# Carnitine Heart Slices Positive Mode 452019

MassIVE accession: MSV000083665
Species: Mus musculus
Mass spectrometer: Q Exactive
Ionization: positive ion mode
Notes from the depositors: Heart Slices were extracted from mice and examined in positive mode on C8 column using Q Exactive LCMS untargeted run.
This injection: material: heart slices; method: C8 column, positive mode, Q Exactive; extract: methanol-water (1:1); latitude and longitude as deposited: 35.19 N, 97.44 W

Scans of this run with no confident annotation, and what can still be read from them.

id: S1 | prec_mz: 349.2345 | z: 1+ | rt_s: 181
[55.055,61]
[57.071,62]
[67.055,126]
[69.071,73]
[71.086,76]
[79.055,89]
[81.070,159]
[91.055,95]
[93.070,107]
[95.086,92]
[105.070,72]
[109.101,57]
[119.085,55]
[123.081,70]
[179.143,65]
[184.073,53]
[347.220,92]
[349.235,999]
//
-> Low-mass fragments fit 123.081 C8H11O+, 119.085 C9H11+, 109.101 C8H13+, 105.070 C8H9+, 95.086 C7H11+, 93.070 C7H9+, 91.055 C7H7+, 81.070 C6H9+, 79.055 C6H7+, 71.086 C5H11+, 69.071 C5H9+, 67.055 C5H7+, 57.071 C4H9+, 55.055 C4H7+. Commonly read as 91.055 (benzyl or tropylium), though other structures fit.

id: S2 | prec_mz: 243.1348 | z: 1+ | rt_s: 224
[57.071,397] [C4H9+]
[67.055,454] [C5H7+]
[81.070,697] [C6H9+]
[91.055,342] [C7H7+]
[93.070,395] [C7H9+]
[95.086,999] [C7H11+]
[105.070,383] [C8H9+]
[107.086,441] [C8H11+]
[109.102,578] [C8H13+]
[121.101,335]
[133.101,638]
[135.117,580]
[147.117,709]
[161.082,967] [C8H9N4+]
[161.133,497]
[202.108,795]
[226.180,776]
[243.137,685] [C12H15N6+ (precursor)]
//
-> Tentative composition C12H15N6+. Another ion of the same compound would help confirm this.

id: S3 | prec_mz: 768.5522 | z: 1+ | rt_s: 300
[55.055,161] [C4H7+]
[57.071,442] [C4H9+]
[67.055,461] [C5H7+]
[71.086,291] [C5H11+]
[79.055,225] [C6H7+]
[81.070,414] [C6H9+]
[85.102,179] [C6H13+]
[86.097,274] [C5H12N+]
[91.055,375] [C7H7+]
[93.070,219] [C7H9+]
[95.086,361] [C7H11+]
[105.070,246] [C8H9+]
[119.086,182] [C9H11+]
[125.000,164] [C2H6O4P+]
[184.073,809] [C5H15NO4P+]
[341.305,516] [C21H41O3+]
[627.533,999]
[628.537,397]
//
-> Composition C43H79NO8P+; not identified further.

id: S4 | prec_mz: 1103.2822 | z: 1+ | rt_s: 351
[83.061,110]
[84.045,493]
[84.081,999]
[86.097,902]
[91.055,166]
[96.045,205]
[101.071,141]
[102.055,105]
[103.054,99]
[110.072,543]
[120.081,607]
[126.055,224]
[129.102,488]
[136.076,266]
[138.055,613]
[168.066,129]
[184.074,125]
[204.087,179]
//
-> Low-mass fragments fit 126.055 C6H8NO2+, 120.081 C8H10N+, 110.072 C5H8N3+, 103.054 C8H7+, 102.055 C4H8NO2+, 101.071 C4H9N2O+, 96.045 C5H6NO+, 91.055 C7H7+, 86.097 C5H12N+, 84.081 C5H10N+, 84.045 C4H6NO+, 83.061 C4H7N2+. Commonly read as 120.081 (phenylalanine immonium), 110.072 (histidine immonium), 91.055 (benzyl or tropylium), though other structures fit.

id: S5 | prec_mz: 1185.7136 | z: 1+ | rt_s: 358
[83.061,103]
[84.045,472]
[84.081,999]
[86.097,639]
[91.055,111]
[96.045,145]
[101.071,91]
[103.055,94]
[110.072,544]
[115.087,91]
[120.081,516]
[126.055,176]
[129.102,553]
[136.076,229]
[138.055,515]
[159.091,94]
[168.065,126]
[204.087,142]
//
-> Low-mass fragments fit 120.081 C8H10N+, 115.087 C5H11N2O+, 110.072 C5H8N3+, 103.055 C8H7+, 101.071 C4H9N2O+, 96.045 C5H6NO+, 91.055 C7H7+, 86.097 C5H12N+, 84.081 C5H10N+, 84.045 C4H6NO+, 83.061 C4H7N2+. Commonly read as 120.081 (phenylalanine immonium), 110.072 (histidine immonium), 86.097 (leucine or isoleucine immonium), though other structures fit.

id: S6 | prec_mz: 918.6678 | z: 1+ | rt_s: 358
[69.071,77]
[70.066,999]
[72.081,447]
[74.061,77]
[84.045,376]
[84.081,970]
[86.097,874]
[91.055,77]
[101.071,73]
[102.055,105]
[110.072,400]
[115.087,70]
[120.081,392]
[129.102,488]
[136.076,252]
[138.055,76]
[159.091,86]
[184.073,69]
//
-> Low-mass fragments fit 159.091 C10H11N2+, 120.081 C8H10N+, 115.087 C5H11N2O+, 110.072 C5H8N3+, 102.055 C4H8NO2+, 101.071 C4H9N2O+, 91.055 C7H7+, 86.097 C5H12N+, 84.081 C5H10N+, 84.045 C4H6NO+, 74.061 C3H8NO+, 72.081 C4H10N+, 70.066 C4H8N+, 69.071 C5H9+. Commonly read as 120.081 (phenylalanine immonium), 110.072 (histidine immonium), 84.081 (lysine or pipecolate immonium), though other structures fit.

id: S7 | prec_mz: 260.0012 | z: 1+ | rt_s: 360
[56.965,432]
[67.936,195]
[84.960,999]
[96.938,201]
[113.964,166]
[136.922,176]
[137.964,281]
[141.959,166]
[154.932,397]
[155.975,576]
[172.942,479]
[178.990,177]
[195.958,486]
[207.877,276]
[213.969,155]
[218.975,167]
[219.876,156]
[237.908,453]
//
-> Reads as inorganic or metal-containing ion.

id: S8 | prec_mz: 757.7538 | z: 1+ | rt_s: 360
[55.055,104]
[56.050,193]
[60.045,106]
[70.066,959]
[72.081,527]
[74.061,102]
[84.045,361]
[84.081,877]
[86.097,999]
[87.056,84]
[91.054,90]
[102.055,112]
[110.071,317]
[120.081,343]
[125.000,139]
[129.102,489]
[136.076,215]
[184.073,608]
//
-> Ranked ion formulas (unconfirmed): C50H97N2O2+, score 0.71. Under C50H97N2O2+: peaks explained: 136.076 C8H10NO+, 129.102 C6H13N2O+, 120.081 C8H10N+, 102.055 C4H8NO2+, 91.054 C7H7+, 87.056 C3H7N2O+, 86.097 C5H12N+, 84.081 C5H10N+, 84.045 C4H6NO+, 74.061 C3H8NO+, 72.081 C4H10N+, 70.066 C4H8N+, 60.045 C2H6NO+, 56.050 C3H6N+, 55.055 C4H7+.

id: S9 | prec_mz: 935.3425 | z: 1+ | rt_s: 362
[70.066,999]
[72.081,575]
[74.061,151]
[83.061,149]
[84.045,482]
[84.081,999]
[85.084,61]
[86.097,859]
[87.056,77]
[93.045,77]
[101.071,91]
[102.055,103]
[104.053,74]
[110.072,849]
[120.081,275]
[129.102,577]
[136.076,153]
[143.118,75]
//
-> Low-mass fragments fit 120.081 C8H10N+, 110.072 C5H8N3+, 102.055 C4H8NO2+, 101.071 C4H9N2O+, 93.045 C5H5N2+, 87.056 C3H7N2O+, 86.097 C5H12N+, 84.081 C5H10N+, 84.045 C4H6NO+, 83.061 C4H7N2+, 74.061 C3H8NO+, 72.081 C4H10N+, 70.066 C4H8N+. Commonly read as 120.081 (phenylalanine immonium), 110.072 (histidine immonium), 86.097 (leucine or isoleucine immonium), though other structures fit.

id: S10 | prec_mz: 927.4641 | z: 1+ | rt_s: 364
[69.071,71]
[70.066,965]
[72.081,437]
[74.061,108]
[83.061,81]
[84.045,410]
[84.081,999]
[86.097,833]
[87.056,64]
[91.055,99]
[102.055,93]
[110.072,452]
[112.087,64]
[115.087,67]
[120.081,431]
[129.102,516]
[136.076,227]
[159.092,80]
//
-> Low-mass fragments fit 159.092 C10H11N2+, 120.081 C8H10N+, 115.087 C5H11N2O+, 112.087 C5H10N3+, 110.072 C5H8N3+, 102.055 C4H8NO2+, 91.055 C7H7+, 87.056 C3H7N2O+, 86.097 C5H12N+, 84.081 C5H10N+, 84.045 C4H6NO+, 83.061 C4H7N2+, 74.061 C3H8NO+, 72.081 C4H10N+, 70.066 C4H8N+, 69.071 C5H9+. Commonly read as 120.081 (phenylalanine immonium), 110.072 (histidine immonium), 86.097 (leucine or isoleucine immonium), though other structures fit.

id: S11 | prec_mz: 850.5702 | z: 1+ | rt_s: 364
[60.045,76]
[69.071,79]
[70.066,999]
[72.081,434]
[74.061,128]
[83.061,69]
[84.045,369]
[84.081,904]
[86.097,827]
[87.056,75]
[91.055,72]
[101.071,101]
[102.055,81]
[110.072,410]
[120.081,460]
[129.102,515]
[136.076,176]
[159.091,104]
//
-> Low-mass fragments fit 120.081 C8H10N+, 110.072 C5H8N3+, 102.055 C4H8NO2+, 101.071 C4H9N2O+, 91.055 C7H7+, 87.056 C3H7N2O+, 86.097 C5H12N+, 84.081 C5H10N+, 84.045 C4H6NO+, 83.061 C4H7N2+, 74.061 C3H8NO+, 72.081 C4H10N+, 70.066 C4H8N+, 69.071 C5H9+, 60.045 C2H6NO+. Commonly read as 120.081 (phenylalanine immonium), 110.072 (histidine immonium), 84.081 (lysine or pipecolate immonium), though other structures fit.

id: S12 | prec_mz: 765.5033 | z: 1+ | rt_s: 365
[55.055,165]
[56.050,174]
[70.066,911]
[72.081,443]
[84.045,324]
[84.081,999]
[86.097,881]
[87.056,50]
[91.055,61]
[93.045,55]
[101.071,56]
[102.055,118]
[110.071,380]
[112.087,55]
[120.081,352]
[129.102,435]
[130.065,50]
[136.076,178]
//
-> Low-mass fragments fit 130.065 C9H8N+, 120.081 C8H10N+, 112.087 C5H10N3+, 110.071 C5H8N3+, 102.055 C4H8NO2+, 101.071 C4H9N2O+, 93.045 C5H5N2+, 91.055 C7H7+, 86.097 C5H12N+, 84.081 C5H10N+, 84.045 C4H6NO+, 72.081 C4H10N+, 70.066 C4H8N+, 56.050 C3H6N+, 55.055 C4H7+. Commonly read as 120.081 (phenylalanine immonium), 110.071 (histidine immonium), 86.097 (leucine or isoleucine immonium), though other structures fit.

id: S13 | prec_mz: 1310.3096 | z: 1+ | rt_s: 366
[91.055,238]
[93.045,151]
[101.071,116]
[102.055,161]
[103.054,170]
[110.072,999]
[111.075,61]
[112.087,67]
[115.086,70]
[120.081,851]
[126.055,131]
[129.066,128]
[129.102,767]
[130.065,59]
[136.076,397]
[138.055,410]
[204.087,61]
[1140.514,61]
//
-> Low-mass fragments fit 130.065 C9H8N+, 129.066 C5H9N2O2+, 126.055 C6H8NO2+, 120.081 C8H10N+, 115.086 C5H11N2O+, 112.087 C5H10N3+, 110.072 C5H8N3+, 103.054 C8H7+, 102.055 C4H8NO2+, 101.071 C4H9N2O+, 93.045 C5H5N2+, 91.055 C7H7+. Commonly read as 120.081 (phenylalanine immonium), 110.072 (histidine immonium), 91.055 (benzyl or tropylium), though other structures fit.

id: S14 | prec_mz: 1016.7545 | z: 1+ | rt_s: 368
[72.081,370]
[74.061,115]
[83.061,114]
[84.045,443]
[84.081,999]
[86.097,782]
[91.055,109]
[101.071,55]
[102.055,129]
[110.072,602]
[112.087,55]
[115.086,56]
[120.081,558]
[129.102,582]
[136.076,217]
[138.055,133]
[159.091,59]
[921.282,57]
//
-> Low-mass fragments fit 120.081 C8H10N+, 115.086 C5H11N2O+, 112.087 C5H10N3+, 110.072 C5H8N3+, 102.055 C4H8NO2+, 101.071 C4H9N2O+, 91.055 C7H7+, 86.097 C5H12N+, 84.081 C5H10N+, 84.045 C4H6NO+, 83.061 C4H7N2+, 74.061 C3H8NO+, 72.081 C4H10N+. Commonly read as 120.081 (phenylalanine immonium), 110.072 (histidine immonium), 86.097 (leucine or isoleucine immonium), though other structures fit.
